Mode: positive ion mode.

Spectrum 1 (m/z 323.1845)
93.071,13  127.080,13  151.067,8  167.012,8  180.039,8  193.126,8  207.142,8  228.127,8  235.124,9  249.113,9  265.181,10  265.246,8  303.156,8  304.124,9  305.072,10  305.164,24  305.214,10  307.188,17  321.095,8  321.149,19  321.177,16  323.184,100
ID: Small ions: 93.071 C7H9+. RT = 3.6 min

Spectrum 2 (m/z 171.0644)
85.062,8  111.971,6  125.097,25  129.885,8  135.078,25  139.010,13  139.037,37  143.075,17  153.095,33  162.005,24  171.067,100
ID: Best ion formula, uncertain: C8H11O4+. A better scan would help confirm this. RT = 1.3 min

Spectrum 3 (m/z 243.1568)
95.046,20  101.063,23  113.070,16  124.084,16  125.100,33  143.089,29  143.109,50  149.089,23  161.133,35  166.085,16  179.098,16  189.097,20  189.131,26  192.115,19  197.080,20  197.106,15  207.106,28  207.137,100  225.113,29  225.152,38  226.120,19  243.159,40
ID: Best ion formula, uncertain: C13H23O4+. A better scan would help confirm this. Much of the strong signal is not assigned to this ion. RT = 2.5 min

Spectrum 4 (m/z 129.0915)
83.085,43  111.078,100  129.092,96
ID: The ion is C7H13O2+. A better scan would help confirm this. RT = 2.2 min

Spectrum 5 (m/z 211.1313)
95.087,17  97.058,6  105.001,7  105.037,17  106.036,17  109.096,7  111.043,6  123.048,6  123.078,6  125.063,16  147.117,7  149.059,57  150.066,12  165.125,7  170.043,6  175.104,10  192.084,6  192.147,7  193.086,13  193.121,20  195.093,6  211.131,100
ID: Best ion formula, uncertain: C12H19O3+. RT = 2.8 min

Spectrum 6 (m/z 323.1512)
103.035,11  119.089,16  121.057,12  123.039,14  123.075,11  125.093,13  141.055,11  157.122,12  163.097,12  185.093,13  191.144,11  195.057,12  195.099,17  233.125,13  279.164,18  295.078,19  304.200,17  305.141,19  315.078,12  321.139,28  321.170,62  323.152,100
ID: Losses from the precursor: H2O to 305.141, CO2 to 279.164. RT = 3.4 min

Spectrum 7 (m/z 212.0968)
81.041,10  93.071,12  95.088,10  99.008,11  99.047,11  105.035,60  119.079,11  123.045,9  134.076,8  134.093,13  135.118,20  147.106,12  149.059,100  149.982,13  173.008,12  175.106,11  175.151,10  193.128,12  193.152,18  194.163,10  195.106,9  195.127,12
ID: Small ions: 135.118 C10H15+, 93.071 C7H9+. RT = 3.9 min

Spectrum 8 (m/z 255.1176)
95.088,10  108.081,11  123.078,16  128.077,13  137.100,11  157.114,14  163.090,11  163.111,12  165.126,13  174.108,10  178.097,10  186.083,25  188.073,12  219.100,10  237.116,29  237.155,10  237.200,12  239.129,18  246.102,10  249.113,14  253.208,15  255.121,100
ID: The ion is C11H20NaO5+. Another ion of the same compound would help confirm this. Much of the strong signal is not assigned to this ion. RT = 3.1 min

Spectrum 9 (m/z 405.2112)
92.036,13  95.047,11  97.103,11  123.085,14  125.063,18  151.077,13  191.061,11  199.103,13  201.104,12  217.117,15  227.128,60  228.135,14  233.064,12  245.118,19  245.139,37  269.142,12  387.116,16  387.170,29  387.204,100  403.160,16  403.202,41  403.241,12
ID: Losses from the precursor: H2O to 387.204. Tentative formulas, best first: C20H29N4O5+ 0.24. RT = 3.9 min

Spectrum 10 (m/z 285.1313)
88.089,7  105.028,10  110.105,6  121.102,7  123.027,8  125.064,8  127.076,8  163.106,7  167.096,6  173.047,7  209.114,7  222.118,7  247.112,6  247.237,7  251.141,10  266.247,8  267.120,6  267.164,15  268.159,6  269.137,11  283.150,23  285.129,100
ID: Best ion formula, uncertain: C12H22NaO6+. Another ion of the same compound would help confirm this. RT = 3.0 min

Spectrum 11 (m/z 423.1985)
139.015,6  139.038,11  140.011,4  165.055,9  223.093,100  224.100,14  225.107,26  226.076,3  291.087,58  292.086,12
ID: Best ion formula, uncertain: C20H32NaO8+. RT = 1.9 min.
Peaks: 165.055 C9H9O3+ | 223.093 C10H16NaO4+ | 291.087 C13H16NaO6+ loss of C7H16O2

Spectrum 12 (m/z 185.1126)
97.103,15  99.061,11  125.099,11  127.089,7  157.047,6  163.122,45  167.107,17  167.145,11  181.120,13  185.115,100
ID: Small ions: 97.103 C7H13+. RT = 3.9 min

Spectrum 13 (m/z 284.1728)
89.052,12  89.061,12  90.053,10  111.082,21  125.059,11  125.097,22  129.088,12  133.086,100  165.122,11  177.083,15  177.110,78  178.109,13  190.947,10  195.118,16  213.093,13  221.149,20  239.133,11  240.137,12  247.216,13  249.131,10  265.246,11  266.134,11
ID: Small ions: 90.053 C3H8NO2+, 89.061 C4H9O2+. RT = 2.1 min

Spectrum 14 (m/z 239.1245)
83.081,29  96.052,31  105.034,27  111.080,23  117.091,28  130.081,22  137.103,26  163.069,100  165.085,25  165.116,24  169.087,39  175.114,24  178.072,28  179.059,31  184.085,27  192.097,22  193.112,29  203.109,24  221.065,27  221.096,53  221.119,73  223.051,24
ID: Unknown. RT = 3.0 min

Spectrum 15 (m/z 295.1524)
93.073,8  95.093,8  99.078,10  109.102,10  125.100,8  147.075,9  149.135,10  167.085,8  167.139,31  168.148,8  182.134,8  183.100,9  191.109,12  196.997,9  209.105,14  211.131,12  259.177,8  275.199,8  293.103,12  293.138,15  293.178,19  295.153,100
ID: Losses from the precursor: HCl to 259.177. Small ions: 147.075 C5H11N2O3+, 109.102 C8H13+. RT = 3.4 min

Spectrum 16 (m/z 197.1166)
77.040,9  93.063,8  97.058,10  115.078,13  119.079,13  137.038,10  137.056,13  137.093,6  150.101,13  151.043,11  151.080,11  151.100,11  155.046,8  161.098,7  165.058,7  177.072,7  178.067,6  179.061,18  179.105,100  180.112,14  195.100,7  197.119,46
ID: C11H17O3+; most likely C11H16O3 as [M+H]+. No structure assigned. RT = 2.8 min

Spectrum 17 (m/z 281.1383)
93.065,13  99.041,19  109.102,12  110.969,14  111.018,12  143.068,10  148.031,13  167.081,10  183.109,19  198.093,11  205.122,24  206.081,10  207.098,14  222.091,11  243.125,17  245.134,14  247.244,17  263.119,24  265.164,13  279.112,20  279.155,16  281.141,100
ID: Small ions: 109.102 C8H13+. RT = 3.1 min

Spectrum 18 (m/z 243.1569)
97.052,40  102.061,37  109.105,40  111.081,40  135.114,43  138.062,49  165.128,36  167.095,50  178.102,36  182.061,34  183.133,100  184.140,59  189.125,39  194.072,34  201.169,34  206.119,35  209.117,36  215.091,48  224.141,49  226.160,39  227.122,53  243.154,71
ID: Losses from the precursor: 3 H2O to 189.125. RT = 3.2 min

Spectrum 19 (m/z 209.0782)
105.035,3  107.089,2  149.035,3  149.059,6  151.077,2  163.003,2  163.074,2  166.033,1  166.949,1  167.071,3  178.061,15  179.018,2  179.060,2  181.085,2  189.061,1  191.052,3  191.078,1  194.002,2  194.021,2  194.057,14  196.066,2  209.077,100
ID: Losses from the precursor: CO to 181.085, CH2O2 to 163.074, C2H4O2 to 149.059. Tentative formulas, best first: C11H13O4+ 0.50. RT = 2.2 min

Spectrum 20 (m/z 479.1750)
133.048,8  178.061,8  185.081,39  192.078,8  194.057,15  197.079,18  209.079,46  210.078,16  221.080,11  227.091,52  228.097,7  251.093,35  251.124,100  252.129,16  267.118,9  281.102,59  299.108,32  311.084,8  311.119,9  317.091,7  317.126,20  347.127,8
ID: The ion is C20H31O13+. RT = 2.3 min.
Peaks: 133.048 C5H9O4+ | 185.081 C9H13O4+ | 197.079 C10H13O4+ | 209.079 C11H13O4+ | 221.080 C12H13O4+ | 227.091 C11H15O5+ | 251.093 C13H15O5+ | 281.102 C14H17O6+ loss of C6H14O7 | 317.126 C14H21O8+ loss of C6H10O5

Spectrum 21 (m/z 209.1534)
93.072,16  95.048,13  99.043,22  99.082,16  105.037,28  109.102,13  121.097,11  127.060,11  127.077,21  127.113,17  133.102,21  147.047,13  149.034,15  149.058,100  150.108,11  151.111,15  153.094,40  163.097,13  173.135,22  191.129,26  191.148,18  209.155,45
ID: Best ion formula, uncertain: C13H21O2+. Much of the strong signal is not assigned to this ion. RT = 3.5 min

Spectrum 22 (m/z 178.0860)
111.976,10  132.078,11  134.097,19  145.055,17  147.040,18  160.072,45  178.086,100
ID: Best ion formula, uncertain: C10H12NO2+. A better scan would help confirm this. RT = 2.1 min

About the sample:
Sample origin: Homo sapiens
Mass spectrometer: maXis
Method: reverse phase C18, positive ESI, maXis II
Extract: 80% methanol
Clinical group: deceased
Material: skin swab
Treatment: decomposition of donor body outdoors
Study: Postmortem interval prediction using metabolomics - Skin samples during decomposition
